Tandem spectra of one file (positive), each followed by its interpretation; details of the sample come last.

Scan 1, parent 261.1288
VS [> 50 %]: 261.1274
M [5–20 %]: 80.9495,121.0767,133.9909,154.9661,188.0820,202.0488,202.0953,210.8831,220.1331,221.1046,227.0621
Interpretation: Likely inorganic or metal-containing ion. This scan alone may not settle the call. RT 702 s.

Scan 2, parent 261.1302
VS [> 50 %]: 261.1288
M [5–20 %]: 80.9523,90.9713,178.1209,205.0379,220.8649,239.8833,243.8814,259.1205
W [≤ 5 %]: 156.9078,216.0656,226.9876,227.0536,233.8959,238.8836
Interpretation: Likely inorganic or metal-containing ion. This scan alone may not settle the call. RT 704 s.

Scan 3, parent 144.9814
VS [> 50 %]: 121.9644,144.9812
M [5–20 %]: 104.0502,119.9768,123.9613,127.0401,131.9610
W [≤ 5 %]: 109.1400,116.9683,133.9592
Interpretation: Likely inorganic or metal-containing ion. RT 704 s.

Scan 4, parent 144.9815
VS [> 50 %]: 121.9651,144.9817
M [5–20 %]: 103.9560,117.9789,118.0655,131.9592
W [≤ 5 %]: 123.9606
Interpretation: Likely inorganic or metal-containing ion. RT 706 s.

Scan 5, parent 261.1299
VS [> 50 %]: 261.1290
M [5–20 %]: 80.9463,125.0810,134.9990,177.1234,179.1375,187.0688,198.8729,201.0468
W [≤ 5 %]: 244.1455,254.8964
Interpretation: Likely inorganic or metal-containing ion. This scan alone may not settle the call. RT 706 s.

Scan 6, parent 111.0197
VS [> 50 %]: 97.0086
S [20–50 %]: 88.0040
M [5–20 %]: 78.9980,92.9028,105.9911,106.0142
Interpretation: Ion formula probably C2H8O3P+. This scan alone may not settle the call. Much of the strong signal is not assigned to this ion. RT 721 s.

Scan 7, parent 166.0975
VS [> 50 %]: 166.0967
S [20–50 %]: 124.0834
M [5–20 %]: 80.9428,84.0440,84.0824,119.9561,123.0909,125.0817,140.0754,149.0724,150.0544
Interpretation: Ion formula probably C8H12N3O+. This scan alone may not settle the call. RT 723 s.

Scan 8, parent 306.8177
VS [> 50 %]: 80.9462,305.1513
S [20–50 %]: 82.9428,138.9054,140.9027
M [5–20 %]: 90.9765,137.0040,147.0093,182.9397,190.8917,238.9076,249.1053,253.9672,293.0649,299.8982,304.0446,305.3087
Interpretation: Likely inorganic or metal-containing ion. This scan alone may not settle the call. RT 730 s.

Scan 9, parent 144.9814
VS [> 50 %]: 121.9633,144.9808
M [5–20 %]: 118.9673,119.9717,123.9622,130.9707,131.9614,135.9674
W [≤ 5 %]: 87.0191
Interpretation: Ion formula probably C2H7ClO3P+. This scan alone may not settle the call. Much of the strong signal is not assigned to this ion. RT 737 s.

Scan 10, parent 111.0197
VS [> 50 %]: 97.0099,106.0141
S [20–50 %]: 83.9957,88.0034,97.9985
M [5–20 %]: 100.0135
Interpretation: Ion formula probably C2H8O3P+. This scan alone may not settle the call. Much of the strong signal is not assigned to this ion. RT 741 s.

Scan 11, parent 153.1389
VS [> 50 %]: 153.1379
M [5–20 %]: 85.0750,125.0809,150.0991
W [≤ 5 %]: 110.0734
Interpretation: Ion formula probably C9H17N2+. RT 742 s.

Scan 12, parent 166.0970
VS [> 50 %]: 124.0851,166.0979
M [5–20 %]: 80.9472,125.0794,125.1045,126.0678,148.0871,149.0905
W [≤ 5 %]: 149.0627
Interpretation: The ion is C8H12N3O+. This scan alone may not settle the call. RT 746 s.

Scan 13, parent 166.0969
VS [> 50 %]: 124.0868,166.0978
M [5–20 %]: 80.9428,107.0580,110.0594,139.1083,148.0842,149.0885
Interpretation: C8H12N3O+; most likely C8H11N3O as [M+H]+. No structure assigned. This scan alone may not settle the call. RT 748 s.
Fragment ions: m/z 110.0594 C6H8NO+ (loss of C2H4N2); m/z 124.0868 C6H10N3+ (loss of C2H2O); m/z 166.0978 precursor

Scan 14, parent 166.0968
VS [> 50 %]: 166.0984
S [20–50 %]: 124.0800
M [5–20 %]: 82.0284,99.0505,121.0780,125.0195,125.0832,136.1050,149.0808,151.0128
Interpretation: Ion formula probably C8H12N3O+. This scan alone may not settle the call. RT 749 s.

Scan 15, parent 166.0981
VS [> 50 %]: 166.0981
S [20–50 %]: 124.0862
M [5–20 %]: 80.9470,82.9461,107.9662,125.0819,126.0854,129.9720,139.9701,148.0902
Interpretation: Ion formula probably C8H12N3O+. This scan alone may not settle the call. RT 751 s.

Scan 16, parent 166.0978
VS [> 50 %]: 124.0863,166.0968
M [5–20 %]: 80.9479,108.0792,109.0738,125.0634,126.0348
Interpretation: Ion formula probably C8H12N3O+. This scan alone may not settle the call. RT 752 s.
Fragment ions: m/z 124.0863 C6H10N3+ (loss of C2H2O); m/z 166.0968 precursor

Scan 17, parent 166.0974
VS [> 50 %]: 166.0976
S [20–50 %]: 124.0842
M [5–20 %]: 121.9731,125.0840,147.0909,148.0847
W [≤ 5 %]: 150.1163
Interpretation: Ion formula probably C8H12N3O+. This scan alone may not settle the call. RT 753 s.

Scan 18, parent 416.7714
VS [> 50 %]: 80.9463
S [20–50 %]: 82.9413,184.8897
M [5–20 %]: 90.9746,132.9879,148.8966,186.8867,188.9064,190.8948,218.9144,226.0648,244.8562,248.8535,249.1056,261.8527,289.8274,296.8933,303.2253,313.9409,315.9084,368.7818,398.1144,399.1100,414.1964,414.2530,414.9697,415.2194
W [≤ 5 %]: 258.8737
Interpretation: Likely inorganic or metal-containing ion. This scan alone may not settle the call. RT 753 s.

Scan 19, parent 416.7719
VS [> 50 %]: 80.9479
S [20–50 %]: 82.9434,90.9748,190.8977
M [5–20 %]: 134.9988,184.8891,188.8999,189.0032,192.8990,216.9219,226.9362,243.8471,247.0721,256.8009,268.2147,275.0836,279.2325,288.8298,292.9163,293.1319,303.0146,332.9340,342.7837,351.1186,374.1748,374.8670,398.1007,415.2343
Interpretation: Likely inorganic or metal-containing ion. This scan alone may not settle the call. RT 755 s.

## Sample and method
Sample origin: Mus musculus
Acquired on: Bruker impact HD (Q-TOF)
Preparation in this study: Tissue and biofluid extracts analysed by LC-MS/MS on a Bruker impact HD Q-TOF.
Time: embryonic day 17.5
Study: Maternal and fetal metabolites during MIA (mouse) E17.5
Keywords: Microbiome, pregnancy, fetomaternal
